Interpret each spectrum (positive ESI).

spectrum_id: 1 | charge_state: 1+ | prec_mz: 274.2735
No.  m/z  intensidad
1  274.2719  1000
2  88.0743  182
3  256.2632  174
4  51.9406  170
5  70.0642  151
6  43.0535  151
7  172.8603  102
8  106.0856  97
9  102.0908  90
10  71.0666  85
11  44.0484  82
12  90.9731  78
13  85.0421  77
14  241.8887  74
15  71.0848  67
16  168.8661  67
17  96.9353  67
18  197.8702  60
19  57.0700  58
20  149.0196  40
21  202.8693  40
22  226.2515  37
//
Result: Ion formula C16H36NO2+; adduct and structure open.

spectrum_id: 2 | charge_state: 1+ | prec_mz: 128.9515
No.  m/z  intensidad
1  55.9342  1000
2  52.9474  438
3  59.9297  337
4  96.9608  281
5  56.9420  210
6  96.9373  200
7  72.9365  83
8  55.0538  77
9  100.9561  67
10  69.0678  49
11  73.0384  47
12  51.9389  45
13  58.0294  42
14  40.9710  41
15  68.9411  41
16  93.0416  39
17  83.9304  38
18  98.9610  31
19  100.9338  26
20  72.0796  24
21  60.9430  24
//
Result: Reads as inorganic or metal-containing ion. Estimated probability 0.80.

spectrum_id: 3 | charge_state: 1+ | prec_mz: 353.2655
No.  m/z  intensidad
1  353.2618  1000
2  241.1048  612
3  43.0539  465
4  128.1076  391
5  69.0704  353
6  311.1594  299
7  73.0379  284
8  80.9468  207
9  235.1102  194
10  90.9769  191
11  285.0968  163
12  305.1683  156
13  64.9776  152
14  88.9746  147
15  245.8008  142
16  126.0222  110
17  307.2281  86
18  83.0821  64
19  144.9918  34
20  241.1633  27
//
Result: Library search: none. Formula: undetermined. Low-mass fragments fit 69.0704 C5H9+, 43.0539 C3H7+.

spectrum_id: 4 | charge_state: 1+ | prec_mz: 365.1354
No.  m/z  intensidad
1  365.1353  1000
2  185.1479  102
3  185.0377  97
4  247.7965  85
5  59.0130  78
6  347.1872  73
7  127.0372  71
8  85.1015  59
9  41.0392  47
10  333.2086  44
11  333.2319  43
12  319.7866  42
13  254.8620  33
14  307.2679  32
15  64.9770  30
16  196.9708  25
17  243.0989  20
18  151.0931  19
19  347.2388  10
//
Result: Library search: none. Formula: undetermined. Low-mass fragments fit 85.1015 C6H13+, 59.0130 C2H3O2+, 41.0392 C3H5+.

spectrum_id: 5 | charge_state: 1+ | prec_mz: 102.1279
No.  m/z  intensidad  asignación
1  58.0652  1000  C3H8N+
2  46.0651  716  C2H8N+
3  102.1273  530  precursor
4  74.0961  495  C4H12N+
5  41.0388  161  C3H5+
6  72.0808  142  C4H10N+
7  57.0692  61  C4H9+
8  56.9354  39
9  75.0973  27
10  44.0492  25
11  73.9393  25
//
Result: [M+H]+ of C6H15N, probably Triethylamine, CCN(CC)CC. Class: Organonitrogen compounds. Estimated probability 0.80.
Structure candidates for C6H15N [M+H]+, most likely first: Triethylamine, CCN(CC)CC 0.80; other 0.20

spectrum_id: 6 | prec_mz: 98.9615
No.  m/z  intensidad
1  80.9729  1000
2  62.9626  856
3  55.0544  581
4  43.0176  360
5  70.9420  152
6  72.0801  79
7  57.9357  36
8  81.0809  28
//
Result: Reads as inorganic or metal-containing ion. Estimated probability 0.80.

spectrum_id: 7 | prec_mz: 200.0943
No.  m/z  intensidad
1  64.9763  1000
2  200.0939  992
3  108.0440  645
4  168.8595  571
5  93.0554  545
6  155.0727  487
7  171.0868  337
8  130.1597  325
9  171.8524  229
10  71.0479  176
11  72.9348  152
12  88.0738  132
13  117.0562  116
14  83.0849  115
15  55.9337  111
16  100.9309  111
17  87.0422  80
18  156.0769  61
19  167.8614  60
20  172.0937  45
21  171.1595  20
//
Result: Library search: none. Formula: undetermined. Mass differences fit CH3NO to 155.0727. Low-mass fragments fit 83.0849 C6H11+.

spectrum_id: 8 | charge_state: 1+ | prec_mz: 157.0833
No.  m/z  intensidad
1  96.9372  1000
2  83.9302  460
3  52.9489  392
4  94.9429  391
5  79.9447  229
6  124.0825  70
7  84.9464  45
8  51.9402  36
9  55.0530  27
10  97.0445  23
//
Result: Reads as inorganic or metal-containing ion. Estimated probability 0.80.

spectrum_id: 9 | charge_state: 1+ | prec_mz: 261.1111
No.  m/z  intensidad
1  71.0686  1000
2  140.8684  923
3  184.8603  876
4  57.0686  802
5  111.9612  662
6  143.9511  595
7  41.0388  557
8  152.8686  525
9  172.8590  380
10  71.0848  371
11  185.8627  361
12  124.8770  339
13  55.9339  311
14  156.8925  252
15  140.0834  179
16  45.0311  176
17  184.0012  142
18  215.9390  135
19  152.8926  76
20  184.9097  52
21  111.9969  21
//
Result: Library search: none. Formula: undetermined. Low-mass fragments fit 71.0848 C5H11+, 41.0388 C3H5+.

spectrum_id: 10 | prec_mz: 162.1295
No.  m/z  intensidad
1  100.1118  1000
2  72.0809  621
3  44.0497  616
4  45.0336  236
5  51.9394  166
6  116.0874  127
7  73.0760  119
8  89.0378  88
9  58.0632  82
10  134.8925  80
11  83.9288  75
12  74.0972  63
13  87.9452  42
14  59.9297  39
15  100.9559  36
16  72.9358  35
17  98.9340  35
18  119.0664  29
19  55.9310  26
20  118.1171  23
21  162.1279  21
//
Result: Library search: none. Formula: undetermined. Mass differences fit C2H6O to 116.0874. Low-mass fragments fit 100.1118 C6H14N+, 72.0809 C4H10N+, 44.0497 C2H6N+.

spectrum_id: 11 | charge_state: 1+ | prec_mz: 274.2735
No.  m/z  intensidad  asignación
1  274.2732  1000  precursor
2  256.2633  157  C16H34NO+
3  100.1115  112  C6H14N+
4  106.0856  98  C4H12NO2+
5  57.0693  90  C4H9+
6  102.0896  77
7  256.0953  72
8  228.9100  63
9  43.0547  54  C3H7+
10  230.2478  50  C14H32NO+
11  85.1007  38  C6H13+
12  84.9594  27
13  168.8632  25
14  165.8737  22
15  88.0745  15  C4H10NO+
16  126.9220  14
17  135.0765  9
18  171.0643  5
//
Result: Tentatively Lauryldiethanolamine, CCCCCCCCCCCCN(CCO)CCO or a related isomer (C16H35NO2, [M+H]+). Estimated probability 0.58.
Structure candidates for C16H35NO2 [M+H]+, most likely first: Lauryldiethanolamine, CCCCCCCCCCCCN(CCO)CCO 0.34; other 0.66

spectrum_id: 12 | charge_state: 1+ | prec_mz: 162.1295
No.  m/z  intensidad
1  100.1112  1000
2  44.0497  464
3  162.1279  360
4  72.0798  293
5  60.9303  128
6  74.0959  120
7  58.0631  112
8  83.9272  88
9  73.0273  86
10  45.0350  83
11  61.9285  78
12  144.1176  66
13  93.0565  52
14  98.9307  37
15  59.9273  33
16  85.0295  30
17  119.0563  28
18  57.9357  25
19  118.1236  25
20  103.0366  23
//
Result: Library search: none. Formula: undetermined. Low-mass fragments fit 100.1112 C6H14N+, 74.0959 C4H12N+, 72.0798 C4H10N+, 44.0497 C2H6N+.

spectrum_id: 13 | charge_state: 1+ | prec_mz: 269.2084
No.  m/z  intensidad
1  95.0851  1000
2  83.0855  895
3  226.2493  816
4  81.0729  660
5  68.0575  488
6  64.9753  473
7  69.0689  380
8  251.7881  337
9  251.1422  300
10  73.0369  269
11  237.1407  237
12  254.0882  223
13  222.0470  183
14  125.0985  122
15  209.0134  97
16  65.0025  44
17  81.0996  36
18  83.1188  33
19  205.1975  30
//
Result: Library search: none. Formula: undetermined. Low-mass fragments fit 69.0689 C5H9+.

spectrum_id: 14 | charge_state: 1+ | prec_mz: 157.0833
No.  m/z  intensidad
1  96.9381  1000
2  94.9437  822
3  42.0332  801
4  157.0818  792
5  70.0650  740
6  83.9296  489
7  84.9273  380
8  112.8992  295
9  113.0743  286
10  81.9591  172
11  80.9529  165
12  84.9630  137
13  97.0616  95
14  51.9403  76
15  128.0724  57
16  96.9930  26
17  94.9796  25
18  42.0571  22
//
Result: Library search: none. Formula: undetermined.

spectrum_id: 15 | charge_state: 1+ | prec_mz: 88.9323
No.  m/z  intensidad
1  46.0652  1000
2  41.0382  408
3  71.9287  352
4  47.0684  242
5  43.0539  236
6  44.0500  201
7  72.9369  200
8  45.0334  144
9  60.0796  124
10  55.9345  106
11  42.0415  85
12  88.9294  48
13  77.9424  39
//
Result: Reads as iron adduct ion (FeHO2+). Estimated probability 0.97.

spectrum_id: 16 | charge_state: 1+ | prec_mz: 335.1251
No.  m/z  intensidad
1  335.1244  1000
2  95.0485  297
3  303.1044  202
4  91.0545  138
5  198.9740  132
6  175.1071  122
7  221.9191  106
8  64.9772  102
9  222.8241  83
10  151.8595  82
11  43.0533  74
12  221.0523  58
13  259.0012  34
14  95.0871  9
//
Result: Tentative composition C19H20NaO4+.

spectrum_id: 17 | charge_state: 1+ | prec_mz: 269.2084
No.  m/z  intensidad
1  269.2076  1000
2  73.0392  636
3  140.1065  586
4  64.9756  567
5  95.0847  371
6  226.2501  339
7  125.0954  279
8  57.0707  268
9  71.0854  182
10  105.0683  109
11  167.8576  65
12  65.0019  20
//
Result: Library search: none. Formula: undetermined. Low-mass fragments fit 95.0847 C7H11+, 71.0854 C5H11+.

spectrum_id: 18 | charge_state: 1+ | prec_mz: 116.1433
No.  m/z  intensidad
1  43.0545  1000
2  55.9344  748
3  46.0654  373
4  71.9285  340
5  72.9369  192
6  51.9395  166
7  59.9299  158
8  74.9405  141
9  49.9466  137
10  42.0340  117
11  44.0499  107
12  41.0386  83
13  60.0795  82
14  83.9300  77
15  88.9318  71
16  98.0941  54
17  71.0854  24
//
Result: Ion C7H18N+, likely [M+H]+ of C7H17N; structure open. Much of the strong signal is not assigned to this ion.

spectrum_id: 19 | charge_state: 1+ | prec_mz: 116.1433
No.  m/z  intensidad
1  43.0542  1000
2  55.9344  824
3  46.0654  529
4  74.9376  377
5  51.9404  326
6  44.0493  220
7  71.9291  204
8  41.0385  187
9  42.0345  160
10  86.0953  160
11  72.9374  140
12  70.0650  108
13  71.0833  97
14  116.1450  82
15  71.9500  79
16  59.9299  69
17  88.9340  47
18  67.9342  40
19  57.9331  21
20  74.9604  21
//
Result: Ion C7H18N+, likely [M+H]+ of C7H17N; structure open.

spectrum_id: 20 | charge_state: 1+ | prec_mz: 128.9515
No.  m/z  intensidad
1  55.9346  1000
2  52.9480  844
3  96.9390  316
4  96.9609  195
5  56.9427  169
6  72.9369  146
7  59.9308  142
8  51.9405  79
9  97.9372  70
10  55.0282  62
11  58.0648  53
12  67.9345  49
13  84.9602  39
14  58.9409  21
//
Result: Reads as inorganic or metal-containing ion. Estimated probability 0.80.

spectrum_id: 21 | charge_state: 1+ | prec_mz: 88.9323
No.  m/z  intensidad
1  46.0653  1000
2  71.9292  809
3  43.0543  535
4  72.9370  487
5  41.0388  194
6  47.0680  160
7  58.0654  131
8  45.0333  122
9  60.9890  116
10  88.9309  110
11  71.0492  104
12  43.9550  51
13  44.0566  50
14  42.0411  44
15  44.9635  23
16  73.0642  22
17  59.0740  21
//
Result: Reads as iron adduct ion (FeHO2+). Estimated probability 0.97.

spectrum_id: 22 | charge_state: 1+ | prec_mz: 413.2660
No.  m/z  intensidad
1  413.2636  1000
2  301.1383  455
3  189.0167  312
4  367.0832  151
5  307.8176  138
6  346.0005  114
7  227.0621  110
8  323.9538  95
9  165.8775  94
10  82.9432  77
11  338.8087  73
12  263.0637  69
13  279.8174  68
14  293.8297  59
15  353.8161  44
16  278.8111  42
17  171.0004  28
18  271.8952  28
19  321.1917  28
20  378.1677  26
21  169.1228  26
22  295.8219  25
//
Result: Tentative composition C24H38NaO4+.

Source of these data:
Sample origin: Homo sapiens
Mass spectrometer: 6545 Q-TOF LC/MS
Project: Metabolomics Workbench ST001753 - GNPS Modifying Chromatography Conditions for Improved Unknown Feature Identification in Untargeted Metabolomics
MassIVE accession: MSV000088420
